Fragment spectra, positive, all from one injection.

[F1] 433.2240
* 156.0808 -> 999 C11H10N+,
* 173.1073 -> 964 C11H13N2+,
* 215.1180 -> 829 C13H15N2O+,
* 130.0653 -> 303 C9H8N+,
* 231.1129 -> 237 C13H15N2O2+,
* 213.1023 -> 124 C13H13N2O+,
* 198.0920 -> 82 C13H12NO+,
* 172.0992 -> 55,
* 189.1023 -> 51 C11H13N2O+,
* 129.0701 -> 39,
* 172.0762 -> 29
ID: Tentative composition C25H29N4O3+. (p = 0.51). tR 315 s.

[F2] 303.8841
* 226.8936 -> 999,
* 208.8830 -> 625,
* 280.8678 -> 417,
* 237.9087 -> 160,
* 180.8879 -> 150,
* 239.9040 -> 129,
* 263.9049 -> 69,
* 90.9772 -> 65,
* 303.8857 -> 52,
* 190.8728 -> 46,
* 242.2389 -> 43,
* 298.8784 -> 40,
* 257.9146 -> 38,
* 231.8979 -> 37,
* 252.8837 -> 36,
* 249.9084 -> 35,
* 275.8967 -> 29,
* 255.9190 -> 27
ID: Reads as inorganic or metal-containing ion. (p = 0.80). tR 316 s.

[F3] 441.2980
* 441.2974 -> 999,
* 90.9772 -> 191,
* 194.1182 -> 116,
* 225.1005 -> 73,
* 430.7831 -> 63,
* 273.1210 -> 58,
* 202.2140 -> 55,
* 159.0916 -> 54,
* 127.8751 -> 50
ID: Tentative composition C26H42NaO4+. A better scan would help confirm this. tR 317 s.

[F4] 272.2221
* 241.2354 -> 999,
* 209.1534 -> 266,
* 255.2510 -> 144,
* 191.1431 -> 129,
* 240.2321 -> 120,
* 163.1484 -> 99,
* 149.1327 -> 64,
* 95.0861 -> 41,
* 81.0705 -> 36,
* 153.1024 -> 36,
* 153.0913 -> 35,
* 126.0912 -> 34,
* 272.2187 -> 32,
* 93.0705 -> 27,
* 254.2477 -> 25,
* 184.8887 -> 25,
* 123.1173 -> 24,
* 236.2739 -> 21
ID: Tentative composition C15H30NO3+. This ion alone may not settle the call. Much of the strong signal is not assigned to this ion. tR 318 s.

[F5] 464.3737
* 149.0233 -> 999 C8H5O3+,
* 85.1018 -> 445 C6H13+,
* 217.0967 -> 131,
* 118.9138 -> 70,
* 215.1179 -> 61,
* 384.3510 -> 57,
* 391.3407 -> 56,
* 143.1563 -> 54
ID: Ion C28H50NO4+, likely [M+NH4]+ of C28H46O4; structure open. Class: Benzene and substituted derivatives. (p = 0.74). tR 318 s.
Chance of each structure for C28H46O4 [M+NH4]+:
  Didecyl phthalate, CCCCCCCCCCOC(=O)c1ccccc1C(=O)OCCCCCCCCCC, p=0.30
  2-(3-methyl-5-propylhexadecan-6-yl)oxycarbonylbenzoic acid, CCCCCCCCCCC(OC(=O)c1ccccc1C(=O)O)C(CCC)CC(C)CC, p=0.03
  2-(15-methyl-6-propylhexadecan-7-yl)oxycarbonylbenzoic acid, CCCCCC(CCC)C(CCCCCCCC(C)C)OC(=O)c1ccccc1C(=O)O, p=0.03
  other, p=0.64

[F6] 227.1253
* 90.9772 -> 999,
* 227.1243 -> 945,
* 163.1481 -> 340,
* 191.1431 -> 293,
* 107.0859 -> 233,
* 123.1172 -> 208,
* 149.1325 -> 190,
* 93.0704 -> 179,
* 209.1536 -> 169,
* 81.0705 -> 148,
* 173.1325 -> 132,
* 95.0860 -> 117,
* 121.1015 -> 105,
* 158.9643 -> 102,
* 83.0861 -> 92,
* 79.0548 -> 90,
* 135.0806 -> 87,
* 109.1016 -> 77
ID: Tentative composition C10H20NaO4+. This spectrum alone may not be enough to confirm it. Much of the strong signal is not assigned to this ion. tR 319 s.

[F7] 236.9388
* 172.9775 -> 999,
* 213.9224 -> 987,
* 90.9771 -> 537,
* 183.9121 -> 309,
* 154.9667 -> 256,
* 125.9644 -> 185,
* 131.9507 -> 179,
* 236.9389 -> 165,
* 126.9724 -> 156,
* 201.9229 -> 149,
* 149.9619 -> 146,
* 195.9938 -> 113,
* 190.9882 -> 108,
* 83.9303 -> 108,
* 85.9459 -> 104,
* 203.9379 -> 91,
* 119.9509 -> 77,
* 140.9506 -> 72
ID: Reads as inorganic or metal-containing ion. (p = 0.80). tR 319 s.

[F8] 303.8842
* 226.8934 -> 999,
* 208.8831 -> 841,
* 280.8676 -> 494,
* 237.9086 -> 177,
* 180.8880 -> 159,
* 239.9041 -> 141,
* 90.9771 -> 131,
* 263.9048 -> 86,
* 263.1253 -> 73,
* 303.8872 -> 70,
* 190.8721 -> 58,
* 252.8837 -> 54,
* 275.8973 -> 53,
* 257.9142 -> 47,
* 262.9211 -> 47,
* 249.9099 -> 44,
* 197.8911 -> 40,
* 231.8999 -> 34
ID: Reads as inorganic or metal-containing ion. (p = 0.80). tR 322 s.

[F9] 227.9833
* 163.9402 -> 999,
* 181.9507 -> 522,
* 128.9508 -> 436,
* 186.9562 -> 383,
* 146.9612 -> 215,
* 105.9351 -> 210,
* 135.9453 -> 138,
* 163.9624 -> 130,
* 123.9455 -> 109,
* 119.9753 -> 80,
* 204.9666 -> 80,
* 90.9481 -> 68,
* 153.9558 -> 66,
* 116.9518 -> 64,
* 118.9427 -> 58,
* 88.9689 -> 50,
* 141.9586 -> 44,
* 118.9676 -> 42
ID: Reads as inorganic or metal-containing ion. (p = 0.80). tR 322 s.

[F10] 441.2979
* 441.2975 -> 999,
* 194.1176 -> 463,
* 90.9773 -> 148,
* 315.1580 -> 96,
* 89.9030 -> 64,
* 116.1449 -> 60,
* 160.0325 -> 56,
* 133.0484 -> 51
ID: Tentative composition C26H42NaO4+. A better scan would help confirm this. tR 323 s.

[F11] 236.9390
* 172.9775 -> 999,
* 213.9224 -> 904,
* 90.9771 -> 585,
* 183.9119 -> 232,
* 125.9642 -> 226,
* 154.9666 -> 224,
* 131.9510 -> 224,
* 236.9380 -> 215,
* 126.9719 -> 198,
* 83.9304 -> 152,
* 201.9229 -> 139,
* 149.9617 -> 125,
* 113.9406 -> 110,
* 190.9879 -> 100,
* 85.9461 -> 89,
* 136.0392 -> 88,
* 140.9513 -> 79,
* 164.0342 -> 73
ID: Reads as inorganic or metal-containing ion. (p = 0.80). tR 324 s.

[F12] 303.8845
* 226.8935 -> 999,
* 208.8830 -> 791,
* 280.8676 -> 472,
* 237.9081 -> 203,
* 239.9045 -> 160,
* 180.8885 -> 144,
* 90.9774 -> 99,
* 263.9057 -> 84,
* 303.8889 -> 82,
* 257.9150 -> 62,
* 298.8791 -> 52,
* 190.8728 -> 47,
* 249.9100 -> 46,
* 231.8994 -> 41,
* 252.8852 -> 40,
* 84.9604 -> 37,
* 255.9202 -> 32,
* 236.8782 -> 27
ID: Reads as inorganic or metal-containing ion. (p = 0.80). tR 327 s.

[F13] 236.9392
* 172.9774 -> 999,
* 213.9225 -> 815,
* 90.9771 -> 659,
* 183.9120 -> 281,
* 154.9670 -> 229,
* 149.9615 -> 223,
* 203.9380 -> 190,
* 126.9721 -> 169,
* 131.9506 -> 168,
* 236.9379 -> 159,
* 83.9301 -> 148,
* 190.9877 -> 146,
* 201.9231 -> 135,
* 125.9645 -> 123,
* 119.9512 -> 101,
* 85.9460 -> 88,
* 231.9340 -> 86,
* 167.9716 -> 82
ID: Reads as inorganic or metal-containing ion. (p = 0.80). tR 329 s.

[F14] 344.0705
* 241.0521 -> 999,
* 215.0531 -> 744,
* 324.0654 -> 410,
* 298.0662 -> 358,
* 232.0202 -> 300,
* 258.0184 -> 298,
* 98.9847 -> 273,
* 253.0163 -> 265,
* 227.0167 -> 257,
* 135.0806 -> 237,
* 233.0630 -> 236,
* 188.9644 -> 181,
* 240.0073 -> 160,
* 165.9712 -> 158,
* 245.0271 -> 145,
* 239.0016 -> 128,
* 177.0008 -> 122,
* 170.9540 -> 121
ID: Neutral losses: HF to 324.0654, CH2O2 to 298.0662. By mass alone: 135.0806 C9H11O+. No formula scored well. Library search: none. tR 330 s.

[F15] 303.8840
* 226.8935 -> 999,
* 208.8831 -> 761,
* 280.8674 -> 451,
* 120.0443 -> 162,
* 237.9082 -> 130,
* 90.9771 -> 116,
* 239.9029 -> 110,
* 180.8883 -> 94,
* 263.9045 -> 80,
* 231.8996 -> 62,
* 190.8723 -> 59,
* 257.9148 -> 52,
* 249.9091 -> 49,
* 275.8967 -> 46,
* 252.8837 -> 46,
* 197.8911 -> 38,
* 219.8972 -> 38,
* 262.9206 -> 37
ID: Reads as inorganic or metal-containing ion. (p = 0.80). tR 333 s.

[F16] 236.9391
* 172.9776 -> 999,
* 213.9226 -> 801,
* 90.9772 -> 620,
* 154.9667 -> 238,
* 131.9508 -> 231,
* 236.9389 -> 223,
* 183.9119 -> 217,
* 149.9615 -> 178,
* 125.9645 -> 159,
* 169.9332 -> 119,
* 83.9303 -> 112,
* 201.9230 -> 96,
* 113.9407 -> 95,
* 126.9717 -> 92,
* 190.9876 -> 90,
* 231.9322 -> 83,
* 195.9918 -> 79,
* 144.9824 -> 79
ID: Reads as inorganic or metal-containing ion. (p = 0.80). tR 335 s.

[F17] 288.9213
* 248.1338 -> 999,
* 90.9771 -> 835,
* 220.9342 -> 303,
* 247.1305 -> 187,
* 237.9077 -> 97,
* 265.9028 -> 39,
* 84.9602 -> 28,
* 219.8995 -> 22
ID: Reads as inorganic or metal-containing ion. A better scan would help confirm this. (p = 0.78). tR 335 s.

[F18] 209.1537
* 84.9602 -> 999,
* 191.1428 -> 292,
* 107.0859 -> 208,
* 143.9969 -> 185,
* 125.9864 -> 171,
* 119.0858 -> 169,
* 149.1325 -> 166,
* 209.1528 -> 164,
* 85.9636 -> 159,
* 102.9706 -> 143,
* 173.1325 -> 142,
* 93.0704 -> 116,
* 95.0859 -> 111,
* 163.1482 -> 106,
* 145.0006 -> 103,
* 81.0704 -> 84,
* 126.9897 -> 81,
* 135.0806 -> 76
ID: Composition C13H21O2+; not identified further. A better scan would help confirm this. Much of the strong signal is not assigned to this ion. tR 337 s.

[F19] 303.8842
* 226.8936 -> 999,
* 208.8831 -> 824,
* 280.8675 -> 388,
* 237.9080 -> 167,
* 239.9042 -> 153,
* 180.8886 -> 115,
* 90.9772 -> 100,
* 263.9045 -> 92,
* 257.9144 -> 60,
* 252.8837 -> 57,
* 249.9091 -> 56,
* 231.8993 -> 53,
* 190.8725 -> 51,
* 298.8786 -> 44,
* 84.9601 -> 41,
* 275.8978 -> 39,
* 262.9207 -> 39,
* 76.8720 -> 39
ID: Reads as inorganic or metal-containing ion. (p = 0.80). tR 339 s.

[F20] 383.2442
* 143.1179 -> 999 C7H15N2O+,
* 91.0547 -> 409 C7H7+ benzyl/tropylium,
* 276.1705 -> 377 C15H22N3O2+ (piece *C(=O)NCCCCCCNC(=O)NCc1ccccc1),
* 108.0811 -> 230 C7H10N+ (piece *NCc1ccccc1),
* 250.1913 -> 151 C14H24N3O+ (piece *NCCCCCCNC(=O)NCc1ccccc1),
* 126.0914 -> 50 C7H12NO+,
* 383.2450 -> 43 C22H31N4O2+ (precursor),
* 100.1125 -> 34,
* 117.1388 -> 29,
* 83.0861 -> 25,
* 98.0969 -> 22
ID: [M+H]+ of C22H30N4O2, probably 1-benzyl-3-[6-(benzylcarbamoylamino)hexyl]urea, O=C(NCCCCCCNC(=O)NCc1ccccc1)NCc1ccccc1. Class: Benzene and substituted derivatives. (p = 0.74). tR 340 s.
Chance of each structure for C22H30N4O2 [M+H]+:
  1-benzyl-3-[6-(benzylcarbamoylamino)hexyl]urea, O=C(NCCCCCCNC(=O)NCc1ccccc1)NCc1ccccc1, p=0.74
  other, p=0.26

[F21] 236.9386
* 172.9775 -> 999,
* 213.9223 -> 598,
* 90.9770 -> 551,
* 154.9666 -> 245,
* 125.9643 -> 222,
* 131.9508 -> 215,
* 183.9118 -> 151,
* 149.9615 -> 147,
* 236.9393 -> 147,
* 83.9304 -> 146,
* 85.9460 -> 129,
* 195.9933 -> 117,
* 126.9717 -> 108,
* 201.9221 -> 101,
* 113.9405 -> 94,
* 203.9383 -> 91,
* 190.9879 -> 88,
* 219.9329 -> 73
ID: Reads as inorganic or metal-containing ion. (p = 0.80). tR 340 s.

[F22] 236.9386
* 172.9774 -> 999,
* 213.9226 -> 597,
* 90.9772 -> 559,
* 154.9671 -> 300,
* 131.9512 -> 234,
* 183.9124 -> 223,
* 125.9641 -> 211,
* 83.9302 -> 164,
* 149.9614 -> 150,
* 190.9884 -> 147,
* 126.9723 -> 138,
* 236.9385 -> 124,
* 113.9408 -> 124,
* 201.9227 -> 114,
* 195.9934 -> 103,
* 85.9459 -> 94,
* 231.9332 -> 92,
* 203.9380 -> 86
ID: Reads as inorganic or metal-containing ion. (p = 0.80). tR 345 s.

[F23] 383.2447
* 143.1179 -> 999 C7H15N2O+,
* 276.1703 -> 429 C15H22N3O2+ (piece *C(=O)NCCCCCCNC(=O)NCc1ccccc1),
* 91.0547 -> 416 C7H7+ benzyl/tropylium,
* 108.0810 -> 222 C7H10N+ (piece *NCc1ccccc1),
* 250.1913 -> 168 C14H24N3O+ (piece *NCCCCCCNC(=O)NCc1ccccc1),
* 120.0446 -> 65 C7H6NO+,
* 383.2462 -> 64 C22H31N4O2+ (precursor),
* 126.0912 -> 46 C7H12NO+,
* 100.1123 -> 39,
* 98.0970 -> 28,
* 83.0860 -> 25,
* 307.3433 -> 23,
* 117.1387 -> 23
ID: [M+H]+ of C22H30N4O2, probably 1-benzyl-3-[6-(benzylcarbamoylamino)hexyl]urea, O=C(NCCCCCCNC(=O)NCc1ccccc1)NCc1ccccc1. Class: Benzene and substituted derivatives. (p = 0.74). tR 350 s.
Chance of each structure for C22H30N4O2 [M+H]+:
  1-benzyl-3-[6-(benzylcarbamoylamino)hexyl]urea, O=C(NCCCCCCNC(=O)NCc1ccccc1)NCc1ccccc1, p=0.74
  other, p=0.26

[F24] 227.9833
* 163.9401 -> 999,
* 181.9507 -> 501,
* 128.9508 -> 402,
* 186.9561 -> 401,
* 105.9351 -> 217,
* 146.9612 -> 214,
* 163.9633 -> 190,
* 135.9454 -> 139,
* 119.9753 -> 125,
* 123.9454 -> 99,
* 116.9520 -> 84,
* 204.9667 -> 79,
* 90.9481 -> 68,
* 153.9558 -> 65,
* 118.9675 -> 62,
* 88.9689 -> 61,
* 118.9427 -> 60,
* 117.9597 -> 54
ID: Reads as inorganic or metal-containing ion. (p = 0.80). tR 352 s.

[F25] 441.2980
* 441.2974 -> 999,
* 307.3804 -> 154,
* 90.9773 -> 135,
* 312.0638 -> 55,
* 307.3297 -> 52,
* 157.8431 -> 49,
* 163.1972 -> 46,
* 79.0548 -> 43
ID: Tentative composition C26H42NaO4+. A better scan would help confirm this. tR 352 s.

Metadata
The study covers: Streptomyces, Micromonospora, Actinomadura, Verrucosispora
Acquired on: Q Exactive
Run details: medium: medium A1; time: 7 days; method: Q Exactive, C18, positive mode; material: bacterial culture crude extract; extract: ethyl acetate; strain: PTE-053
Data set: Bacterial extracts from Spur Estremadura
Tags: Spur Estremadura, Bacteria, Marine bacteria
